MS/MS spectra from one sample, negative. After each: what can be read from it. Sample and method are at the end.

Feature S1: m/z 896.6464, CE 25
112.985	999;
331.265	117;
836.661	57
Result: Composition C48H89F3NO10-; not identified further. This ion alone may not settle the call. Elutes at 794 s.

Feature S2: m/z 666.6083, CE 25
620.601	999 "C40H78NO3- (CH2O2 lost)";
288.458	489;
98.854	400
Result: Composition C41H80NO5-; not identified further. A better scan would help confirm this. Elutes at 867 s.

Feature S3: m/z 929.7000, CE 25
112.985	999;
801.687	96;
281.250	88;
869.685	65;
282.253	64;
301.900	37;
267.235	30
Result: Best ion formula, uncertain: C49H99N2NaO10P-. This ion alone may not settle the call. Elutes at 861 s.

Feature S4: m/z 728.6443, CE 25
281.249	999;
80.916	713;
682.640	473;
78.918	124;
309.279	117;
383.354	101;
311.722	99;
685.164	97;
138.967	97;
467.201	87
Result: Composition C43H86NO7-; not identified further. A better scan would help confirm this. Elutes at 857 s.

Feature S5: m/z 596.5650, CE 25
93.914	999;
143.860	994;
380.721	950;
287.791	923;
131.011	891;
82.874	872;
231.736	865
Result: Reads as inorganic or metal-containing ion. Elutes at 776 s.

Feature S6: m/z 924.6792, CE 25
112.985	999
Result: Composition C50H93F3NO10-; not identified further. This ion alone may not settle the call. Elutes at 855 s.

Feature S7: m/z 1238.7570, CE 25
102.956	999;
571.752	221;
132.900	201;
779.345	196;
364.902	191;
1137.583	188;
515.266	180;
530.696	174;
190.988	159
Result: Best ion formula, uncertain: C61H114ClNNaO20-. This ion alone may not settle the call. Elutes at 815 s.

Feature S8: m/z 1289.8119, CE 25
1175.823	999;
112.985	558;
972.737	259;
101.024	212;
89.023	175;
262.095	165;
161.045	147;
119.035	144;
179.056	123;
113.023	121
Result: Composition C64H118N2NaO22-; not identified further. This ion alone may not settle the call. Elutes at 802 s.

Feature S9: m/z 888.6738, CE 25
828.659	999;
255.234	888 "C16H31O2-";
281.249	842 "C18H33O2-";
365.344	740 "C24H45O2-";
337.313	294 "C22H41O2-";
339.328	267 "C22H43O2-";
283.265	123 "C18H35O2-";
168.043	119 "C4H11NO4P-";
227.202	64 "C14H27O2-";
309.280	55 "C20H37O2-"
Result: Composition C49H95NO10P-; not identified further. Class: Glycerophospholipids. Elutes at 826 s.

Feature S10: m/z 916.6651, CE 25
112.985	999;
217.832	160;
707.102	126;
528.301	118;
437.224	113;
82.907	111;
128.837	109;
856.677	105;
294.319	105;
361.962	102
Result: Best ion formula, uncertain: C48H96NNaO11P-. This ion alone may not settle the call. Elutes at 867 s.

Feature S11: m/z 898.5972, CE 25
327.234	999 "C22H31O2-";
89.023	948;
96.959	802;
283.245	433 "C21H31-";
830.611	395 "C49H85NO7P- (CHNaO2 lost)";
112.985	243 "C2H2NaO4-";
96.969	230;
520.385	205;
713.400	146;
78.958	136 "O3P-"
Result: A weak lead: PE O-44:7, C49H86NO7P, [M-H+HCOONa]-. This ion alone may not settle the call. Elutes at 802 s.

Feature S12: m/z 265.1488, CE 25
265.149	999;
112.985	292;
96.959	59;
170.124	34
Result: Composition C12H25O4S-; not identified further. Elutes at 815 s.

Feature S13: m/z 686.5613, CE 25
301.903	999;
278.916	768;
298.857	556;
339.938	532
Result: Reads as inorganic or metal-containing ion. Elutes at 890 s.

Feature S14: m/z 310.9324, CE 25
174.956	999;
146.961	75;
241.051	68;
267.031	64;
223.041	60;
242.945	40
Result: Reads as inorganic or metal-containing ion. Elutes at 799 s.

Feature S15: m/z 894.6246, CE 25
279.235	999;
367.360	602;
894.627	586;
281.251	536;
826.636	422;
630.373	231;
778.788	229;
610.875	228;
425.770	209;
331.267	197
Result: Best ion formula, uncertain: C48H90NNaO10P-. This ion alone may not settle the call. Elutes at 863 s.

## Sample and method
Organism or sample type: Homo sapiens
MS platform: ABI Sciex 6600 TripleTOF
Genotype: wild type
Material: Cultured cells
Strain: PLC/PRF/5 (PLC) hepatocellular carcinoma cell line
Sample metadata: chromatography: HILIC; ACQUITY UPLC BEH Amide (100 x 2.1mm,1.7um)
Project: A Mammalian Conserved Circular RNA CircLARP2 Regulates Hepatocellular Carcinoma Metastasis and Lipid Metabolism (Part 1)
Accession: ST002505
